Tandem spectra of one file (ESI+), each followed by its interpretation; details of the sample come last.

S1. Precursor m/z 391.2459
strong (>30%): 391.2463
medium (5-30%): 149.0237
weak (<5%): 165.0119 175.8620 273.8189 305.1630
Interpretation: Likely formula C21H36O5 ([M+Na]+, ion C21H36NaO5+). Estimated probability 0.75. Elutes at 6.1 min.
Chance of each structure for C21H36O5 [M+Na]+: CCCCCCCc1ccc(OCCOCCOCCOCCO)cc1 (in silico), p=0.11; OCCCCCCCCCc1ccc(OCCOCCOCCO)cc1 (in silico), p=0.07; something else, p=0.82
Assigned peaks: 149.0237 = C8H5O3+; 391.2463 = C21H36NaO5+ precursor

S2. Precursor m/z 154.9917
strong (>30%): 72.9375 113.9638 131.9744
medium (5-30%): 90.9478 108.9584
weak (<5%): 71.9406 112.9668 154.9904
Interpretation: Reads as inorganic or metal-containing ion. Estimated probability 0.80. Elutes at 6.4 min.

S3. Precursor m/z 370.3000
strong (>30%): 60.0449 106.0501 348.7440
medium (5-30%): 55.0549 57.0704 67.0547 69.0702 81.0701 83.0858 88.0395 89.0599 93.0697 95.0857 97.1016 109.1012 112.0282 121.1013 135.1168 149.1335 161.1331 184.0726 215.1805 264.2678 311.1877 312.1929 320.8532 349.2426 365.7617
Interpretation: By mass alone: 161.1331 C12H17+, 135.1168 C10H15+, 121.1013 C9H13+, 109.1012 C8H13+, 106.0501 C3H8NO3+, 97.1016 C7H13+, 95.0857 C7H11+, 93.0697 C7H9+, 89.0599 C4H9O2+, 88.0395 C3H6NO2+, 83.0858 C6H11+, 81.0701 C6H9+, 69.0702 C5H9+, 67.0547 C5H7+, 60.0449 C2H6NO+, 57.0704 C4H9+, 55.0549 C4H7+. No confident formula. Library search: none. Elutes at 7.1 min.

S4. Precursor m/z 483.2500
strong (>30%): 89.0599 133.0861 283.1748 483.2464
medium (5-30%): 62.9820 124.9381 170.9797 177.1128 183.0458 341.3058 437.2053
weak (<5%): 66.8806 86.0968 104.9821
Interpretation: By mass alone: 133.0861 C6H13O3+, 89.0599 C4H9O2+. Formula candidates: C23H41NaO7P+, score 0.09. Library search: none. Elutes at 7.6 min.

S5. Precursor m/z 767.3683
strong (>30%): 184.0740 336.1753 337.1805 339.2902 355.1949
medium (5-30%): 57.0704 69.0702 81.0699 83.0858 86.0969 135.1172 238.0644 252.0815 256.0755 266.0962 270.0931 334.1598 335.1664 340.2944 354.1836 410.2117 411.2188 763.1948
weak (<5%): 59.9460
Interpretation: By mass alone: 135.1172 C10H15+, 86.0969 C5H12N+, 83.0858 C6H11+, 81.0699 C6H9+, 69.0702 C5H9+, 57.0704 C4H9+. No confident formula. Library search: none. Elutes at 7.9 min.

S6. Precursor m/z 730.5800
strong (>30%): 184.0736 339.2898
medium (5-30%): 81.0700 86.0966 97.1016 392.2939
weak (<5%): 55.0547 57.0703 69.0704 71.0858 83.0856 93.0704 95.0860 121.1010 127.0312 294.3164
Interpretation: By mass alone: 97.1016 C7H13+, 86.0966 C5H12N+, 81.0700 C6H9+. No confident formula. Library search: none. Elutes at 8.1 min.

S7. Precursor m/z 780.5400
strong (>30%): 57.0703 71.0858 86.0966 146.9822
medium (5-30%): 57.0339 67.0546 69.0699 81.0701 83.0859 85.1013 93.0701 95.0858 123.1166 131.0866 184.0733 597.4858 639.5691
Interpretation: By mass alone: 123.1166 C9H15+, 95.0858 C7H11+, 93.0701 C7H9+, 86.0966 C5H12N+, 85.1013 C6H13+, 83.0859 C6H11+, 81.0701 C6H9+, 71.0858 C5H11+, 69.0699 C5H9+, 67.0546 C5H7+, 57.0703 C4H9+, 57.0339 C3H5O+. No confident formula. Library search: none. Elutes at 8.1 min.

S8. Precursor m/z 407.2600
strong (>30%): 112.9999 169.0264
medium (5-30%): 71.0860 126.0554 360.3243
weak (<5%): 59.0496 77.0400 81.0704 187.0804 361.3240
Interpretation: By mass alone: 126.0554 C6H8NO2+, 71.0860 C5H11+. No confident formula. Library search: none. Elutes at 8.5 min.

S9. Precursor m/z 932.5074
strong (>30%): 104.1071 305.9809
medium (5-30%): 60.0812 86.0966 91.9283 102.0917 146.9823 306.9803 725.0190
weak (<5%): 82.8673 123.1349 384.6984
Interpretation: By mass alone: 104.1071 C5H14NO+, 102.0917 C5H12NO+, 86.0966 C5H12N+, 60.0812 C3H10N+. No confident formula. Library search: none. Elutes at 8.9 min.

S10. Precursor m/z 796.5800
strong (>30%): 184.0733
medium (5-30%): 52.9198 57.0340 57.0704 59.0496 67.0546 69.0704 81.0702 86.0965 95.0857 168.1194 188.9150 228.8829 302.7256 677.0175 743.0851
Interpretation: By mass alone: 95.0857 C7H11+, 86.0965 C5H12N+, 81.0702 C6H9+, 69.0704 C5H9+, 67.0546 C5H7+, 59.0496 C3H7O+, 57.0704 C4H9+, 57.0340 C3H5O+. No confident formula. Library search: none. Elutes at 9.2 min.

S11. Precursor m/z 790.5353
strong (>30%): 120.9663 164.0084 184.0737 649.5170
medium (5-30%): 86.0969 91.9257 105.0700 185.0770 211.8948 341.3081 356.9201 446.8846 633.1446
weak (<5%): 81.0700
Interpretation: Ion formula probably C43H78NNaO8P+. Estimated probability 0.77. Elutes at 11.8 min.
Assigned peaks: 81.0700 = C6H9+; 86.0969 = C5H12N+; 105.0700 = C8H9+; 164.0084 = C2H8NNaO4P+; 649.5170 = C41H70NaO4+

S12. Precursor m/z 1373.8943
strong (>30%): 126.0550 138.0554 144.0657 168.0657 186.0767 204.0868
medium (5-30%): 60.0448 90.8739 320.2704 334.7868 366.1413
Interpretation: By mass alone: 168.0657 C8H10NO3+, 144.0657 C6H10NO3+, 138.0554 C7H8NO2+, 126.0550 C6H8NO2+, 60.0448 C2H6NO+. No confident formula. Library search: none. Elutes at 11.8 min.

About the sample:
Organism: Mus musculus
Instrument: Q Exactive
Study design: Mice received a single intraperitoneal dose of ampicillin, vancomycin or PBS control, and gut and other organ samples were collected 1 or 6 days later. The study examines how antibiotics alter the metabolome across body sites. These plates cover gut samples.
Material: duodenum
Method: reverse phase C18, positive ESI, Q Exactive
Extract: methanol-water (1:1)
Study: ABX 3D Mouse Plates 1-16
Tags: 3DMouse
